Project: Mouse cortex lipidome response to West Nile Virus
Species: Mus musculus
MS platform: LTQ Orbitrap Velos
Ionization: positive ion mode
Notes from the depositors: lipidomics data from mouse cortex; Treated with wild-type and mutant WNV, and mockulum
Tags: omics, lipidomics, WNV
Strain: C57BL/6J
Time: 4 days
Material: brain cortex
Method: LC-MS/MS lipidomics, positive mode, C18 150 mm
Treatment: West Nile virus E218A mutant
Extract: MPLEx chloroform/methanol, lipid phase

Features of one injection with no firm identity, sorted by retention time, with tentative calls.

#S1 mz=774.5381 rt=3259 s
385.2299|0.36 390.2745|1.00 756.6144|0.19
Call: Best ion formula, uncertain: C45H77NO7P+. Confidence 0.72.
Peak assignments: 390.2745 = C20H41NO4P+

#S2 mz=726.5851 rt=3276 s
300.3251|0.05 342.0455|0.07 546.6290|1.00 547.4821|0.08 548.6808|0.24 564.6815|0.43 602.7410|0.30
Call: Best ion formula, uncertain: C42H80NO8+. This scan alone may not settle the call. Some main peaks are unassigned, so the spectrum may be mixed.

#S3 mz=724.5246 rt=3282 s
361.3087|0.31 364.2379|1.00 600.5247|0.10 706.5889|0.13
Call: Best ion formula, uncertain: C41H75NO7P+. Confidence 0.85.
Peak assignments: 361.3087 = C24H41O2+

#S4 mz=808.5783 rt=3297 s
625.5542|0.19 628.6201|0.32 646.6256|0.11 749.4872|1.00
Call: Best ion formula, uncertain: C44H84NNaO8P+. This scan alone may not settle the call. Some main peaks are unassigned, so the spectrum may be mixed.

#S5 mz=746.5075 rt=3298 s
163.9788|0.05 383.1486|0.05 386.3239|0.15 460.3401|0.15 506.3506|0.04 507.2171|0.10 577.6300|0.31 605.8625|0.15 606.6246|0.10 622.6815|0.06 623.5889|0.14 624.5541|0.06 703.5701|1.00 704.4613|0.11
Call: Best ion formula, uncertain: C41H74NNaO7P+. This scan alone may not settle the call. Some main peaks are unassigned, so the spectrum may be mixed.

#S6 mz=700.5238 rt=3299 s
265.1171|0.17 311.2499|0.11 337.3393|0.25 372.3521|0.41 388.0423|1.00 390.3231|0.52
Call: Ion formula C39H75NO7P+; adduct and structure open. This scan alone may not settle the call.

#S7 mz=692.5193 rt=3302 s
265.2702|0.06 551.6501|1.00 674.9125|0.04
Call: Best ion formula, uncertain: C37H75NO8P+. Some main peaks are unassigned, so the spectrum may be mixed.

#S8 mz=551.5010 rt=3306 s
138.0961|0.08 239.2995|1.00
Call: Best ion formula, uncertain: C35H67O4+.

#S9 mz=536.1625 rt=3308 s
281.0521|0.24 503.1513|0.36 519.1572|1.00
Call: Reads as siloxane background ion. This scan alone may not settle the call. Confidence 0.93.

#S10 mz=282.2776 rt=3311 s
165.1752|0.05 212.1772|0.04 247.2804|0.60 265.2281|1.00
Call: Ion formula C18H36NO+; adduct and structure open. This scan alone may not settle the call. Some main peaks are unassigned, so the spectrum may be mixed.

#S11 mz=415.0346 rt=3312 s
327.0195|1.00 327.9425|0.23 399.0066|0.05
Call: Reads as inorganic or metal-containing ion. This scan alone may not settle the call. Confidence 0.78.

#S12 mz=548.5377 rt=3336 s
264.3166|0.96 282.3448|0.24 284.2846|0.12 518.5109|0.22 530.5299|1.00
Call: Ion formula C36H70NO2+; adduct and structure open.

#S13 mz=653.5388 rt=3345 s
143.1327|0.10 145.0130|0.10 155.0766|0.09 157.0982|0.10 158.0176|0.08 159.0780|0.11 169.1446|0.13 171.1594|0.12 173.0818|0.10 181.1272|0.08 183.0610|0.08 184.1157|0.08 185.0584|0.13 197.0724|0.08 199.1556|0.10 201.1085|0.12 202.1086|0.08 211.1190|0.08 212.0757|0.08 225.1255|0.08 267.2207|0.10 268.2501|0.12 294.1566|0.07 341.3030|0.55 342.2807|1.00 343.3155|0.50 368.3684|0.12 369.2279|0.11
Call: Fragments with one fitting formula: 171.1594 C8H19N4+, 145.0130 C5H5O5+.

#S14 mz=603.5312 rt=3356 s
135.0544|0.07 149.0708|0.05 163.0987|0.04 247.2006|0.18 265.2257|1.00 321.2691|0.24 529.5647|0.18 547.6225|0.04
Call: Ion formula C39H71O4+; adduct and structure open. This scan alone may not settle the call. Some main peaks are unassigned, so the spectrum may be mixed.

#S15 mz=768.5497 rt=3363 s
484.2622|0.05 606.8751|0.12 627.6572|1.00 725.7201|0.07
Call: Best ion formula, uncertain: C43H79NO8P+. Some main peaks are unassigned, so the spectrum may be mixed.

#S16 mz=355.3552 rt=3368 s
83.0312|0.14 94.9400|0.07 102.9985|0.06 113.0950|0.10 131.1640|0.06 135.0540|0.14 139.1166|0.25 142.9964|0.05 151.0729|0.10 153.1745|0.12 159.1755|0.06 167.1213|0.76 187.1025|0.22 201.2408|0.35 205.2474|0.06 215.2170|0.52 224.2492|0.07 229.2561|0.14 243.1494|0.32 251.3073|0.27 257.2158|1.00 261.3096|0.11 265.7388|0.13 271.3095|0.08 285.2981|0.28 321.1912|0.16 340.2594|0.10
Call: Ion formula C23H47O2+; adduct and structure open. This scan alone may not settle the call. Some main peaks are unassigned, so the spectrum may be mixed.

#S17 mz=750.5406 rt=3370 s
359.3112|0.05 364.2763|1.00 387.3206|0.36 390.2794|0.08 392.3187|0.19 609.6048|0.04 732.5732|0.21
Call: Best ion formula, uncertain: C43H77NO7P+. Confidence 0.72.
Peak assignments: 390.2794 = C27H36NO+

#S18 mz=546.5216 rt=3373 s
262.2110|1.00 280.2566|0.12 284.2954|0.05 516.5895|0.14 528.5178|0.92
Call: Ion formula C36H68NO2+; adduct and structure open. This scan alone may not settle the call. Some main peaks are unassigned, so the spectrum may be mixed.

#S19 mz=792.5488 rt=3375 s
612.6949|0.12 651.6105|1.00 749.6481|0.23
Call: Best ion formula, uncertain: C45H79NO8P+. Some main peaks are unassigned, so the spectrum may be mixed.
